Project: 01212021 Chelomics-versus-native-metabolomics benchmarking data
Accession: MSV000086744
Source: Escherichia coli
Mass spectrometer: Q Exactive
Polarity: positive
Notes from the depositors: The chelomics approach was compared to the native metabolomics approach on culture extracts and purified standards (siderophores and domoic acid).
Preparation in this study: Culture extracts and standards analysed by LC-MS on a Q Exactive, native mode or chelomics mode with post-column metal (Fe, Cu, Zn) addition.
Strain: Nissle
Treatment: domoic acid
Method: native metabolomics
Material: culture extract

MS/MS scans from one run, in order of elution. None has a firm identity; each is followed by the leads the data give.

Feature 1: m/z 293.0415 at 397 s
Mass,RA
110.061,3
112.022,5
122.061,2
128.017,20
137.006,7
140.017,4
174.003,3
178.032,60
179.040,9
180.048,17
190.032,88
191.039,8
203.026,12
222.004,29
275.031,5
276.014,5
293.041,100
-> Likely formula C13H12N2O2S2 ([M+H]+, ion C13H13N2O2S2+).
Assigned peaks: m/z 112.022 C5H6NS+; m/z 128.017 C5H6NOS+; m/z 137.006 C7H5OS+; m/z 140.017 C6H6NOS+; m/z 178.032 C9H8NOS+; m/z 179.040 C9H9NOS+•; m/z 180.048 C9H10NOS+; m/z 222.004 C10H8NOS2+ loss of C3H5NO; m/z 275.031 C13H11N2OS2+ loss of H2O; m/z 276.014 C13H10NO2S2+ loss of NH3; m/z 293.041 C13H13N2O2S2+ precursor
Candidates for C13H12N2O2S2 [M+H]+, with the chance of each: O=CC1=CSC(C2CSC(c3ccccc3O)=N2)N1 (in silico), p=15%; other, p=85%

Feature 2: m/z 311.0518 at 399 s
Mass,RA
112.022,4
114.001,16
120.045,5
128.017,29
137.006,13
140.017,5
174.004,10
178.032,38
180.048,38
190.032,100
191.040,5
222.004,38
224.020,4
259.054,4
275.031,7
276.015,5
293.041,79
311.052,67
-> [M+H]+ of C13H14N2O3S2; best candidate, uncertain: O=C(O)C1CSC(C2CSC(c3ccccc3O)=N2)N1.
Assigned peaks: m/z 112.022 C5H6NS+; m/z 114.001 C4H4NOS+; m/z 120.045 C7H6NO+; m/z 128.017 C5H6NOS+; m/z 137.006 C7H5OS+; m/z 140.017 C6H6NOS+; m/z 174.004 C6H8NOS2+; m/z 178.032 C9H8NOS+; m/z 180.048 C9H10NOS+; m/z 222.004 C10H8NOS2+ loss of C3H7NO2; m/z 259.054 C13H11N2O2S+ loss of H4OS; m/z 275.031 C13H11N2OS2+ loss of 2 H2O; m/z 276.015 C13H10NO2S2+ loss of H2O + NH3; m/z 293.041 C13H13N2O2S2+ loss of H2O; m/z 311.052 C13H15N2O3S2+ precursor
Candidates for C13H14N2O3S2 [M+H]+, with the chance of each: O=C(O)C1CSC(C2CSC(c3ccccc3O)=N2)N1, p=69%; other, p=31%

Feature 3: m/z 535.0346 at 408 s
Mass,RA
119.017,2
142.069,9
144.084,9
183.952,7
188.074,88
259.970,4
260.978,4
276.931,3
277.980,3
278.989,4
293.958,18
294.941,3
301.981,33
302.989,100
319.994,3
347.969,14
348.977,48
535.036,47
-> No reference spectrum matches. Candidate ion formulas, none certain: C14H19N2O18S+ 0.12.

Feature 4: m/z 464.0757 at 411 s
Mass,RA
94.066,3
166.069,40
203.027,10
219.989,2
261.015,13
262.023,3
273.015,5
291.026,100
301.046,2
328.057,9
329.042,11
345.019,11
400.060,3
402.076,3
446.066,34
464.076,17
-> Ion formula probably C20H22N3O4S3+.
Assigned peaks: m/z 166.069 C9H12NS+; m/z 203.027 C10H7N2OS+; m/z 261.015 C12H9N2OS2+; m/z 273.015 C13H9N2OS2+; m/z 291.026 C13H11N2O2S2+; m/z 328.057 C16H14N3OS2+; m/z 329.042 C16H13N2O2S2+; m/z 345.019 C16H13N2OS3+; m/z 446.066 C20H20N3O3S3+ loss of H2O; m/z 464.076 C20H22N3O4S3+ precursor

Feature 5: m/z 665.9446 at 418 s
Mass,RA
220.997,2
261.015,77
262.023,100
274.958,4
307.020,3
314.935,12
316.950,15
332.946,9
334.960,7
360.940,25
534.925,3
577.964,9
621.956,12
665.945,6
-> Likely inorganic or metal-containing ion.

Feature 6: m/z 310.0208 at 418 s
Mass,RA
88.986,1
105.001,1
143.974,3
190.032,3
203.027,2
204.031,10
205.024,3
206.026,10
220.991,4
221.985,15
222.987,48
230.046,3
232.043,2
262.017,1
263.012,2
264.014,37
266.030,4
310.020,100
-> Ion formula probably C13H12NO4S2+. Another ion of the same compound would help confirm this.
Assigned peaks: m/z 222.987 C10H7O2S2+ loss of C3H5NO2; m/z 230.046 C12H8NO4+ loss of CH4S2; m/z 232.043 C12H10NO2S+ loss of CH2O2S; m/z 264.014 C12H10NO2S2+ loss of CH2O2; m/z 266.030 C12H12NO2S2+ loss of CO2; m/z 310.020 C13H12NO4S2+ precursor

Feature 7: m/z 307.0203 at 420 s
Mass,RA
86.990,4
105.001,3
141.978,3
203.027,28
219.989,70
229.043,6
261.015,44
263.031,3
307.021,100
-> [M+H]+ of C13H10N2O3S2; best candidate, uncertain: O=C(O)C1CSC(c2csc(-c3ccccc3O)n2)=N1. Class: Carboxylic acids and derivatives.
Assigned peaks: m/z 86.990 C3H3OS+; m/z 141.978 C5H4NS2+; m/z 203.027 C10H7N2OS+; m/z 219.989 C10H6NOS2+ loss of C3H5NO2; m/z 229.043 C12H9N2OS+ loss of CH2O2S; m/z 261.015 C12H9N2OS2+ loss of CH2O2; m/z 263.031 C12H11N2OS2+ loss of CO2; m/z 307.021 C13H11N2O3S2+ precursor
Candidates for C13H10N2O3S2 [M+H]+, with the chance of each: O=C(O)C1CSC(c2csc(-c3ccccc3O)n2)=N1, p=55%; C=COc1ccc2nc(C3=NC(C(=O)O)CS3)sc2c1, p=6%; O=C(O)C1CSC(C=Cc2nc3ccc(O)cc3s2)=N1, p=3%; other, p=36%

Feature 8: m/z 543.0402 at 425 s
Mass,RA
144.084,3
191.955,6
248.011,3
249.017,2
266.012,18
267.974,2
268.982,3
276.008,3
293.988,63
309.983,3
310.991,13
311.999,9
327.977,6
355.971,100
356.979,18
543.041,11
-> Likely inorganic or metal-containing ion.

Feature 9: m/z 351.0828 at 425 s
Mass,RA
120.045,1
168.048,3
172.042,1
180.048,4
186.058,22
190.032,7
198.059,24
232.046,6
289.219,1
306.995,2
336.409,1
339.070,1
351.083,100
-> Likely formula C16H18N2O3S2 ([M+H]+, ion C16H19N2O3S2+).
Assigned peaks: m/z 168.048 C8H10NOS+; m/z 172.042 C7H10NO2S+; m/z 180.048 C9H10NOS+; m/z 186.058 C8H12NO2S+; m/z 198.059 C9H12NO2S+; m/z 232.046 C9H14NO2S2+; m/z 351.083 C16H19N2O3S2+ precursor

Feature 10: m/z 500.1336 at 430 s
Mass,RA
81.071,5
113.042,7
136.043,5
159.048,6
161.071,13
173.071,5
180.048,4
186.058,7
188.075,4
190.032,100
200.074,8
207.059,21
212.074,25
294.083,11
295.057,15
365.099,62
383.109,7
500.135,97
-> Likely formula C21H29N3O5S3 ([M+H]+, ion C21H30N3O5S3+).
Assigned peaks: m/z 81.071 C6H9+; m/z 113.042 C6H9S+; m/z 136.043 C4H10NO2S+; m/z 159.048 C7H11O2S+; m/z 161.071 C9H9N2O+; m/z 173.071 C10H9N2O+; m/z 180.048 C9H10NOS+; m/z 186.058 C8H12NO2S+; m/z 200.074 C9H14NO2S+; m/z 207.059 C10H11N2OS+; m/z 212.074 C10H14NO2S+; m/z 294.083 C11H20NO4S2+; m/z 295.057 C13H15N2O2S2+; m/z 365.099 C17H21N2O3S2+; m/z 383.109 C17H23N2O4S2+; m/z 500.135 C21H30N3O5S3+ precursor

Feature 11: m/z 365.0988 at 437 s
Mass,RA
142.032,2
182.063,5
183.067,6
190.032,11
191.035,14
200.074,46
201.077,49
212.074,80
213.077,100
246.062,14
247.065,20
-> Ion formula probably C17H21N2O3S2+. Another ion of the same compound would help confirm this.
Assigned peaks: m/z 182.063 C9H12NOS+; m/z 200.074 C9H14NO2S+; m/z 201.077 C10H17S2+; m/z 212.074 C10H14NO2S+; m/z 213.077 C11H17S2+; m/z 246.062 C10H16NO2S2+

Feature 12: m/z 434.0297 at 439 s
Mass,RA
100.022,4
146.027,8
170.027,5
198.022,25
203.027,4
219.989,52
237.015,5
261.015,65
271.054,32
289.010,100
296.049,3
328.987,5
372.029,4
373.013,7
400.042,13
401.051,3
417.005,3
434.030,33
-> Likely formula C18H15N3O4S3 ([M+H]+, ion C18H16N3O4S3+).
Assigned peaks: m/z 100.022 C4H6NS+; m/z 146.027 C5H8NO2S+; m/z 170.027 C7H8NO2S+; m/z 198.022 C8H8NO3S+; m/z 203.027 C10H7N2OS+; m/z 219.989 C10H6NOS2+; m/z 237.015 C10H9N2OS2+; m/z 261.015 C12H9N2OS2+; m/z 271.054 C14H11N2O2S+; m/z 289.010 C13H9N2O2S2+; m/z 328.987 C15H9N2OS3+; m/z 373.013 C17H13N2O2S3+ loss of CH3NO2; m/z 400.042 C18H14N3O4S2+ loss of H2S; m/z 434.030 C18H16N3O4S3+ precursor
Candidates for C18H15N3O4S3 [M+H]+, with the chance of each: O=C(O)C1CSC(CC(=O)C2CSC(c3csc(-c4ccccc4O)n3)=N2)=N1 (in silico), p=16%; other, p=84%

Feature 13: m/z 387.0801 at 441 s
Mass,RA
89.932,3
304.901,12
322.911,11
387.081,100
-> Ion formula probably C17H20N2NaO3S2+. Another ion of the same compound would help confirm this.

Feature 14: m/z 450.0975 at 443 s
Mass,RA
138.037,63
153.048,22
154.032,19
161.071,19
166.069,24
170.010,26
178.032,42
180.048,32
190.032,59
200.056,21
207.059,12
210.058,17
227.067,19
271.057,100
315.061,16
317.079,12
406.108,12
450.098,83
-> Ion formula probably C20H24N3O3S3+.
Assigned peaks: m/z 138.037 C7H8NS+; m/z 153.048 C7H9N2S+; m/z 154.032 C7H8NOS+; m/z 161.071 C9H9N2O+; m/z 166.069 C9H12NS+; m/z 170.010 C7H8NS2+; m/z 178.032 C9H8NOS+; m/z 180.048 C9H10NOS+; m/z 200.056 C9H14NS2+; m/z 207.059 C10H11N2OS+; m/z 210.058 C10H12NO2S+; m/z 227.067 C10H15N2S2+; m/z 315.061 C16H15N2OS2+; m/z 317.079 C16H17N2OS2+; m/z 406.108 C19H24N3OS3+ loss of CO2; m/z 450.098 C20H24N3O3S3+ precursor

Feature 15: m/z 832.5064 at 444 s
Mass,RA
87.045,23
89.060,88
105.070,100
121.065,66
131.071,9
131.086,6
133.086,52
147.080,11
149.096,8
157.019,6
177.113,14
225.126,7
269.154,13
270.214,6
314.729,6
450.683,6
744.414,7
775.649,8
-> Likely formula C42H70O15 ([M+NH4]+, ion C42H74NO15+).
Assigned peaks: m/z 87.045 C4H7O2+; m/z 89.060 C4H9O2+; m/z 105.070 C8H9+; m/z 121.065 C8H9O+; m/z 131.071 C6H11O3+; m/z 131.086 C10H11+; m/z 133.086 C6H13O3+; m/z 147.080 C10H11O+; m/z 149.096 C10H13O+; m/z 177.113 C8H17O4+; m/z 269.154 C18H21O2+; m/z 744.414 C37H62NO14+ loss of C5H12O

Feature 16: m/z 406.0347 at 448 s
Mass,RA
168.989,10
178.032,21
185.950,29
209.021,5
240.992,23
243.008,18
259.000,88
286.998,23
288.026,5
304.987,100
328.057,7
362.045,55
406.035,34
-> Likely formula C17H15N3O3S3 ([M+H]+, ion C17H16N3O3S3+).
Assigned peaks: m/z 168.989 C6H5N2S2+; m/z 178.032 C9H8NOS+; m/z 209.021 C9H9N2S2+; m/z 240.992 C9H9N2S3+; m/z 243.008 C9H11N2S3+; m/z 259.000 C12H7N2OS2+; m/z 286.998 C10H11N2O2S3+; m/z 288.026 C13H10N3OS2+; m/z 304.987 C13H9N2OS3+; m/z 328.057 C16H14N3OS2+ loss of CH2O2S; m/z 362.045 C16H16N3OS3+ loss of CO2; m/z 406.035 C17H16N3O3S3+ precursor
Candidates for C17H15N3O3S3 [M+H]+, with the chance of each: CC1(C(=O)O)CSC(c2csc(C3CSC(c4ccccc4O)=N3)n2)=N1 (in silico), p=22%; other, p=78%

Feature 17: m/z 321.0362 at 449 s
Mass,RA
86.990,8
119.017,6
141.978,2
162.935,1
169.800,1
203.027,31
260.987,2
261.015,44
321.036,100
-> [M+H]+ of C14H12N2O3S2; best candidate, uncertain: COC(=O)C1CSC(c2csc(-c3ccccc3O)n2)=N1. Class: Carboxylic acids and derivatives.
Assigned peaks: m/z 86.990 C3H3OS+; m/z 119.017 C4H7O2S+; m/z 141.978 C5H4NS2+; m/z 203.027 C10H7N2OS+; m/z 261.015 C12H9N2OS2+ loss of C2H4O2; m/z 321.036 C14H13N2O3S2+ precursor
Candidates for C14H12N2O3S2 [M+H]+, with the chance of each: COC(=O)C1CSC(c2csc(-c3ccccc3O)n2)=N1, p=51%; COC(=O)C1CSC(C=Cc2nc3ccc(O)cc3s2)=N1, p=5%; other, p=44%

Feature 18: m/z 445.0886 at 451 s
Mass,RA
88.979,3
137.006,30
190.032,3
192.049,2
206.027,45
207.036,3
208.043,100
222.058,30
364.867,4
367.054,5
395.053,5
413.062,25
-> Ion formula probably C21H21N2O5S2+.
Assigned peaks: m/z 137.006 C7H5OS+; m/z 206.027 C10H8NO2S+; m/z 208.043 C10H10NO2S+; m/z 222.058 C11H12NO2S+; m/z 395.053 C20H15N2O3S2+ loss of CH6O2; m/z 413.062 C20H17N2O4S2+ loss of CH4O

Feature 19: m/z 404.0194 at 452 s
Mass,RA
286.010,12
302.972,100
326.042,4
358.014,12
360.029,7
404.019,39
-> Likely formula C17H13N3O3S3 ([M+H]+, ion C17H14N3O3S3+).
Assigned peaks: m/z 286.010 C13H8N3OS2+; m/z 302.972 C13H7N2OS3+; m/z 358.014 C16H12N3OS3+ loss of CH2O2; m/z 360.029 C16H14N3OS3+ loss of CO2; m/z 404.019 C17H14N3O3S3+ precursor
Candidates for C17H13N3O3S3 [M+H]+, with the chance of each: CC1(C(=O)O)CSC(c2csc(-c3csc(-c4ccccc4O)n3)n2)=N1 (in silico), p=15%; other, p=85%

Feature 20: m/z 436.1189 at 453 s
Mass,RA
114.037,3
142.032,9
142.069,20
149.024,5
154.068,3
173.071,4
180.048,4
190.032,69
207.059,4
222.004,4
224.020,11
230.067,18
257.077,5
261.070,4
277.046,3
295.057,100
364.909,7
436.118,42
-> Likely formula C20H25N3O2S3 ([M+H]+, ion C20H26N3O2S3+).
Assigned peaks: m/z 142.032 C6H8NOS+; m/z 142.069 C7H12NS+; m/z 173.071 C10H9N2O+; m/z 222.004 C10H8NOS2+; m/z 224.020 C10H10NOS2+; m/z 230.067 C10H16NOS2+; m/z 257.077 C11H17N2OS2+; m/z 295.057 C13H15N2O2S2+; m/z 436.118 C20H26N3O2S3+ precursor
Candidates for C20H25N3O2S3 [M+H]+, with the chance of each: C=CC1(C)CSC(CC(O)C2CSC(C3CSC(c4ccccc4O)=N3)N2)=N1 (in silico), p=13%; C=C1CSC(C(C)(C)C(O)C2CSC(C3CSC(c4ccccc4O)=N3)N2)=N1 (in silico), p=5%; other, p=82%

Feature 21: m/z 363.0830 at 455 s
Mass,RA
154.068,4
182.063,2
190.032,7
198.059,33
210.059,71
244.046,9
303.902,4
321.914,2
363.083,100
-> Likely formula C17H18N2O3S2 ([M+H]+, ion C17H19N2O3S2+).
Assigned peaks: m/z 154.068 C8H12NS+; m/z 198.059 C9H12NO2S+; m/z 210.059 C10H12NO2S+; m/z 244.046 C10H14NO2S2+; m/z 363.083 C17H19N2O3S2+ precursor

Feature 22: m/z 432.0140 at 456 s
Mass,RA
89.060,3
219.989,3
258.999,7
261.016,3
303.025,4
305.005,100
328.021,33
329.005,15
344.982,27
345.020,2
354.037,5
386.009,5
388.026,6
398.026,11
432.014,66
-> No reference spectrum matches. Candidate ion formulas, none certain: C17H10N3O9S+ 0.46. Losses from the precursor: H2S to 398.026.

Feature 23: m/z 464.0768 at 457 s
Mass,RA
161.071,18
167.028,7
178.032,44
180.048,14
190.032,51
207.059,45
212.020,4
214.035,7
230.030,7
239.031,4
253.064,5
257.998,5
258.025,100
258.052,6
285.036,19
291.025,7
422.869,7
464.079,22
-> Likely formula C20H21N3O4S3 ([M+H]+, ion C20H22N3O4S3+).
Assigned peaks: m/z 161.071 C9H9N2O+; m/z 167.028 C7H7N2OS+; m/z 178.032 C9H8NOS+; m/z 180.048 C9H10NOS+; m/z 207.059 C10H11N2OS+; m/z 214.035 C9H12NOS2+; m/z 230.030 C9H12NO2S2+; m/z 253.064 C11H13N2O3S+; m/z 258.025 C10H12NO3S2+; m/z 291.025 C13H11N2O2S2+; m/z 464.079 C20H22N3O4S3+ precursor

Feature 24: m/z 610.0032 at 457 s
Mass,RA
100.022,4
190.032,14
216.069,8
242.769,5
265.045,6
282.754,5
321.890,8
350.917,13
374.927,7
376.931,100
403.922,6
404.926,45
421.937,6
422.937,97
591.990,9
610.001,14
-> Likely inorganic or metal-containing ion.

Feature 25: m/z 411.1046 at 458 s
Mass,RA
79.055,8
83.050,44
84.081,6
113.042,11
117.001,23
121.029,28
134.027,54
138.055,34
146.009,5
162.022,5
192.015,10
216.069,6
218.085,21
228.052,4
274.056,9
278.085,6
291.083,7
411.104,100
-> Ion formula probably C18H23N2O5S2+.
Assigned peaks: m/z 79.055 C6H7+; m/z 83.050 C5H7O+; m/z 84.081 C5H10N+; m/z 113.042 C6H9S+; m/z 117.001 C4H5O2S+; m/z 121.029 C7H5O2+; m/z 134.027 C4H8NO2S+; m/z 138.055 C7H8NO2+; m/z 162.022 C5H8NO3S+; m/z 192.015 C6H10NO2S2+; m/z 216.069 C9H14NO3S+; m/z 218.085 C9H16NO3S+; m/z 228.052 C10H14NOS2+; m/z 274.056 C11H16NO3S2+; m/z 278.085 C14H16NO3S+; m/z 291.083 C11H19N2O3S2+; m/z 411.104 C18H23N2O5S2+ precursor
